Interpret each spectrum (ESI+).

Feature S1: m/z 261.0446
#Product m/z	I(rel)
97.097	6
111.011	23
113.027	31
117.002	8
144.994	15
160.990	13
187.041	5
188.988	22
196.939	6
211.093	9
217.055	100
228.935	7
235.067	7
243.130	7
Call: Likely calcium adduct ion: CaC12H13O4+. Confidence 0.82. tR 949 s.

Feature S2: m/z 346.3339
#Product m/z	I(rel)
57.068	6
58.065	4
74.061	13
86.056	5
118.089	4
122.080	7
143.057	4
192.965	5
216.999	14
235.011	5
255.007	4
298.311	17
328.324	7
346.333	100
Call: Composition C20H44NO3+; not identified further. tR 952 s.

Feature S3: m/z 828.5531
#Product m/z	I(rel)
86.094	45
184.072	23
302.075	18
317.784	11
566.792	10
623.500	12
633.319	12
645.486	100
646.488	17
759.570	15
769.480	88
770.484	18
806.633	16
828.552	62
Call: Ion formula probably C46H80NNaO8P+. Class: Glycerophospholipids. Confidence 0.65. tR 953 s.
Annotated peaks: m/z 828.552 C46H80NNaO8P+ (precursor); m/z 769.480 C43H71NaO8P+ loss of C3H9N; m/z 759.570 C46H80O6P+ loss of NNaO2

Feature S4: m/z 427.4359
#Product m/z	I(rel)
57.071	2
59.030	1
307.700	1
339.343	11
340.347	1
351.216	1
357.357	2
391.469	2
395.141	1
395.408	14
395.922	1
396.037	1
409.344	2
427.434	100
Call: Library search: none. Formula: undetermined. Precursor loses CH4O to 395.408. tR 954 s.

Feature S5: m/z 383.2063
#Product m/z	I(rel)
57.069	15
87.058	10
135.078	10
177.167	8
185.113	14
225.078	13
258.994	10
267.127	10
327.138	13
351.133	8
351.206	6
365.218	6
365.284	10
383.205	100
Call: Ion formula probably C18H32NaO7+. This scan alone may not settle the call. tR 957 s.

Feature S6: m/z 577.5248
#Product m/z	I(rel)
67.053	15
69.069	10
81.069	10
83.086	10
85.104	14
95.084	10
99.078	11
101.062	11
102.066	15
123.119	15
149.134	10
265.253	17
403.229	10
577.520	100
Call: Ion formula probably C37H69O4+. This scan alone may not settle the call. tR 957 s.

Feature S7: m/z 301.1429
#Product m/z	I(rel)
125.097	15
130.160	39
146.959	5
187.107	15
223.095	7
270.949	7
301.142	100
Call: Ion formula probably C16H22NaO4+. This scan alone may not settle the call. tR 959 s.

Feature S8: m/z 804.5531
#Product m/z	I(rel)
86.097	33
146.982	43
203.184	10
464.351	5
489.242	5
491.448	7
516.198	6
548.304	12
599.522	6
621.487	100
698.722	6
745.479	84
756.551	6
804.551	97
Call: Likely formula C44H80NO8P ([M+Na]+, ion C44H80NNaO8P+). Class: Glycerophospholipids. Confidence 0.89. tR 959 s.
Annotated peaks: m/z 804.551 C44H80NNaO8P+ (precursor); m/z 745.479 C41H71NaO8P+ loss of C3H9N; m/z 489.242 C25H39NaO6P+; m/z 146.982 C2H5NaO4P+; m/z 86.097 C5H12N+

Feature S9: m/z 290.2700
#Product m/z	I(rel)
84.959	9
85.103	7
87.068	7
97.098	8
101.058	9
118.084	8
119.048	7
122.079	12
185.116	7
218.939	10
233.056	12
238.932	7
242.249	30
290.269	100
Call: Ion formula probably C16H36NO3+. tR 961 s.

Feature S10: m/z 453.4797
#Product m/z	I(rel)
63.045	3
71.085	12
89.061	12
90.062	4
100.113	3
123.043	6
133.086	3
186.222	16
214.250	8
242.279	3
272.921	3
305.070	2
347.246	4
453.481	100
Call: Ion formula probably C29H61N2O+. tR 964 s.

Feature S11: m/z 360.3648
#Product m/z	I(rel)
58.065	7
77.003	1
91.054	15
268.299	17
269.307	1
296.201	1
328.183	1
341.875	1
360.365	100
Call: Ion formula probably C25H46N+. Class: Benzene and substituted derivatives. This scan alone may not settle the call. Confidence 0.86. tR 964 s.
Annotated peaks: m/z 360.365 C25H46N+ (precursor); m/z 91.054 C7H7+; m/z 58.065 C3H8N+

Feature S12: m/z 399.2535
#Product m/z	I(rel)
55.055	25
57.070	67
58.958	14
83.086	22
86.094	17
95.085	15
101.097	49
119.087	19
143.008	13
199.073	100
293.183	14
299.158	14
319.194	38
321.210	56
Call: [M+H]+ of C18H39O7P, probably Tri(butoxyethyl)phosphate, CCCCOCCOP(=O)(OCCOCCCC)OCCOCCCC. Confidence 0.76. tR 965 s.
Chance of each structure for C18H39O7P [M+H]+: Tri(butoxyethyl)phosphate, CCCCOCCOP(=O)(OCCOCCCC)OCCOCCCC, p=76%; none of these, p=24%
Annotated peaks: m/z 199.073 C6H16O5P+; m/z 119.087 C9H11+; m/z 101.097 C6H13O+ (piece *CCOCCCC); m/z 95.085 C7H11+; m/z 83.086 C6H11+; m/z 57.070 C4H9+ (piece *CCCC); m/z 55.055 C4H7+

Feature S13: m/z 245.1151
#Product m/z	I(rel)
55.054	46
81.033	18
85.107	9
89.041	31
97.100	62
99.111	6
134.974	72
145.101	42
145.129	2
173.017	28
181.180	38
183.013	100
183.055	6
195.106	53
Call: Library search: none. Formula: undetermined. tR 966 s.

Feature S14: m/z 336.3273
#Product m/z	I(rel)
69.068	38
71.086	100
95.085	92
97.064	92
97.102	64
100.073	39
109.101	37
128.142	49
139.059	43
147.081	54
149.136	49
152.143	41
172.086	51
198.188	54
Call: Ion formula probably C22H42NO+. tR 966 s.

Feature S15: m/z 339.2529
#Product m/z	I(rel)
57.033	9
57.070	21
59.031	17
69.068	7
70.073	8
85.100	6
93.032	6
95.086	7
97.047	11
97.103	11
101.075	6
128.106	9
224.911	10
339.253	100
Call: Ion formula probably C20H35O4+. tR 967 s.

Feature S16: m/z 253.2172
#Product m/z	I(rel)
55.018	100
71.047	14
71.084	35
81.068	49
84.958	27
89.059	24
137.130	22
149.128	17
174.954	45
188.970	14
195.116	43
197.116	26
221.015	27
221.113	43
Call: Likely formula C16H28O2 ([M+H]+, ion C16H29O2+). Some main peaks are unassigned, so the spectrum may be mixed. tR 967 s.

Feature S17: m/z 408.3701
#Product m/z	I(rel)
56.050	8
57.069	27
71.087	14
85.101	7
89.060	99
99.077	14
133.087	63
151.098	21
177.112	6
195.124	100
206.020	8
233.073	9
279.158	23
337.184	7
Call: Tentatively 2-[2-[2-(2-tetradecoxyethoxy)ethoxy]ethoxy]ethanol, CCCCCCCCCCCCCCOCCOCCOCCOCCO or a related isomer (C22H46O5, [M+NH4]+). Class: Organooxygen compounds. Confidence 0.65. tR 968 s.
Chance of each structure for C22H46O5 [M+NH4]+: 2-[2-[2-(2-tetradecoxyethoxy)ethoxy]ethoxy]ethanol, CCCCCCCCCCCCCCOCCOCCOCCOCCO, p=65%; none of these, p=35%
Annotated peaks: m/z 195.124 C8H19O5+; m/z 85.101 C6H13+; m/z 71.087 C5H11+; m/z 57.069 C4H9+

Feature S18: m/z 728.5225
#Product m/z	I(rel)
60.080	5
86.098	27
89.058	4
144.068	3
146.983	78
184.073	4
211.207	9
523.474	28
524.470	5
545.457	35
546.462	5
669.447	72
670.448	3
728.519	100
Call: Likely formula C38H76NO8P ([M+Na]+, ion C38H76NNaO8P+). Class: Glycerophospholipids. Confidence 0.73. tR 968 s.
Annotated peaks: m/z 728.519 C38H76NNaO8P+ (precursor); m/z 669.447 C35H67NaO8P+ loss of C3H9N; m/z 211.207 C14H27O+; m/z 146.983 C2H5NaO4P+; m/z 86.098 C5H12N+; m/z 60.080 C3H10N+

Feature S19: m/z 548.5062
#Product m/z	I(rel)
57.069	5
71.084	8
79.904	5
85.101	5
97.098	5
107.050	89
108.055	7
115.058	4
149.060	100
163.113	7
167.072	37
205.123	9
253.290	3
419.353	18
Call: Tentatively Irganox 1076, CCCCCCCCCCCCCCCCCCOC(=O)CCc1cc(C(C)(C)C)c(O)c(C(C)(C)C)c1 or a related isomer (C35H62O3, [M+NH4]+). Class: Fatty Acyls. Confidence 0.68. tR 968 s.
Chance of each structure for C35H62O3 [M+NH4]+: Irganox 1076, CCCCCCCCCCCCCCCCCCOC(=O)CCc1cc(C(C)(C)C)c(O)c(C(C)(C)C)c1, p=68%; none of these, p=32%
Annotated peaks: m/z 419.353 C27H47O3+ loss of C8H19N; m/z 205.123 C13H17O2+; m/z 167.072 C9H11O3+; m/z 163.113 C11H15O+; m/z 149.060 C9H9O2+; m/z 107.050 C7H7O+; m/z 85.101 C6H13+; m/z 57.069 C4H9+

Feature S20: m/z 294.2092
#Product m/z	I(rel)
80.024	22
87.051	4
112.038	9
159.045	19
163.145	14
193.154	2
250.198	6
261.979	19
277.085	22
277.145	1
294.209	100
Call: Ion formula probably C17H28NO3+. This scan alone may not settle the call. tR 970 s.

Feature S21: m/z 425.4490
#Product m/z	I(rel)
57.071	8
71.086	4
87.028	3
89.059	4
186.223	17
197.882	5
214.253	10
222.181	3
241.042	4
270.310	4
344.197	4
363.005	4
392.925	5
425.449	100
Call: Ion formula probably C27H57N2O+. tR 972 s.

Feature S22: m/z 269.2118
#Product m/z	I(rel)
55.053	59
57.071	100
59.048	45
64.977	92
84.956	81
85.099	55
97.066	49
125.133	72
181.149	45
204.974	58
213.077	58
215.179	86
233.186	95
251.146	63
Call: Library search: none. Formula: undetermined. Precursor loses 3 H2O to 215.179. tR 973 s.

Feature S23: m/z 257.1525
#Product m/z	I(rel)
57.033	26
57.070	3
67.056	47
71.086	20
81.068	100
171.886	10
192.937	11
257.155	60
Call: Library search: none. Formula: undetermined. tR 973 s.

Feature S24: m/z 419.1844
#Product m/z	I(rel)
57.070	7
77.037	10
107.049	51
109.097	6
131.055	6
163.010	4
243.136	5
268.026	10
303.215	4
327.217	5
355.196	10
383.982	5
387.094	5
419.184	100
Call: Ion formula probably C24H28NaO5+. This ion alone may not settle the call. Confidence 0.84. tR 974 s.
Annotated peaks: m/z 419.184 C24H28NaO5+ (precursor); m/z 243.136 C14H20NaO2+ loss of C10H8O3; m/z 107.049 C7H7O+; m/z 57.070 C4H9+

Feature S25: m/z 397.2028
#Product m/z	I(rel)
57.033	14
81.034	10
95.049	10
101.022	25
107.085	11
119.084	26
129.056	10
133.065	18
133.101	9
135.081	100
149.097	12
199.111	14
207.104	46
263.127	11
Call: Ion formula probably C24H29O5+. Confidence 0.58. tR 974 s.
Chance of each structure for C24H30O6 [M+H-H2O]+: Dimethyldibenzylidene sorbitol, Cc1ccc(C2OC3COC(c4ccc(C)c(C)c4)OC3C(C(O)CO)O2)cc1C, p=10%; Cc1cc(C)cc(C2OC3COC(c4cc(C)cc(C)c4)OC3C(C(O)CO)O2)c1, p=3%; none of these, p=87%
Annotated peaks: m/z 263.127 C15H19O4+ loss of C9H10O; m/z 199.111 C14H15O+ loss of C10H14O4; m/z 149.097 C10H13O+; m/z 135.081 C9H11O+; m/z 133.101 C10H13+; m/z 133.065 C9H9O+; m/z 129.056 C6H9O3+; m/z 107.085 C8H11+; m/z 95.049 C6H7O+; m/z 81.034 C5H5O+; m/z 57.033 C3H5O+

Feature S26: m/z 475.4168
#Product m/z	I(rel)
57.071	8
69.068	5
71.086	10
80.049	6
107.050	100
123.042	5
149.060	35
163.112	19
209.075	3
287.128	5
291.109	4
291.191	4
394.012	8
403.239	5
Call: Tentatively octadecyl 3-(3-tert-butyl-4-hydroxyphenyl)propanoate, CCCCCCCCCCCCCCCCCCOC(=O)CCc1ccc(O)c(C(C)(C)C)c1 or a related isomer (C31H54O3, [M+H]+). Class: Fatty Acyls. Confidence 0.52. tR 975 s.
Chance of each structure for C31H54O3 [M+H]+: octadecyl 3-(3-tert-butyl-4-hydroxyphenyl)propanoate, CCCCCCCCCCCCCCCCCCOC(=O)CCc1ccc(O)c(C(C)(C)C)c1, p=32%; octadecyl 3-(3-butyl-4-hydroxyphenyl)propanoate, CCCCCCCCCCCCCCCCCCOC(=O)CCc1ccc(O)c(CCCC)c1, p=5%; octadecyl 3-(2-tert-butyl-4-hydroxyphenyl)propanoate, CCCCCCCCCCCCCCCCCCOC(=O)CCc1ccc(O)cc1C(C)(C)C, p=3%; none of these, p=60%
Annotated peaks: m/z 163.112 C11H15O+; m/z 149.060 C9H9O2+; m/z 107.050 C7H7O+; m/z 71.086 C5H11+; m/z 57.071 C4H9+

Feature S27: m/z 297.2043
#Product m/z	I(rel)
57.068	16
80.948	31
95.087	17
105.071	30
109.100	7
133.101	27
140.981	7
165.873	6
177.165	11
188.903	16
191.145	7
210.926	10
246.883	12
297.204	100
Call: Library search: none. Formula: undetermined. tR 976 s.

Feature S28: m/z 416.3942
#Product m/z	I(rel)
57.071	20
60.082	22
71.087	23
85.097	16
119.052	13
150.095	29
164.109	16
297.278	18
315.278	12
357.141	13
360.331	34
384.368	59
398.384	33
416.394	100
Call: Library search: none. Candidate ion formulas, none certain: C25H54NOS+ (57% of fragment height). Precursor loses H2O to 398.384, CH4O to 384.368, C4H8 to 360.331. tR 980 s.

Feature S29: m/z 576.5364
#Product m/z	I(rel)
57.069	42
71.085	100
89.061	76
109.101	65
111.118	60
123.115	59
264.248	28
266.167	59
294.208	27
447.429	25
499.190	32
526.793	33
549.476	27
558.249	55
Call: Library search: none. Candidate ion formulas, none certain: C37H70NO3+ (47% of fragment height). If right, neutral C37H69NO3, [M+H]+. Assuming C37H70NO3+: fragment formulas: 294.208 C17H28NO3+, 111.118 C8H15+, 109.101 C8H13+, 71.085 C5H11+, 57.069 C4H9+. tR 983 s.

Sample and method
Species: Mus musculus
Instrument: 6545 Q-TOF LC/MS
Sample: latitude and longitude as deposited: 40.00 N, 83.02 W; health: ARDS (acute respiratory distress syndrome); material: bronchoalveolar lavage fluid; treatment: IL-4 engineered extracellular vesicles; extract: chloroform-methanol-water (1:3:1)
Study: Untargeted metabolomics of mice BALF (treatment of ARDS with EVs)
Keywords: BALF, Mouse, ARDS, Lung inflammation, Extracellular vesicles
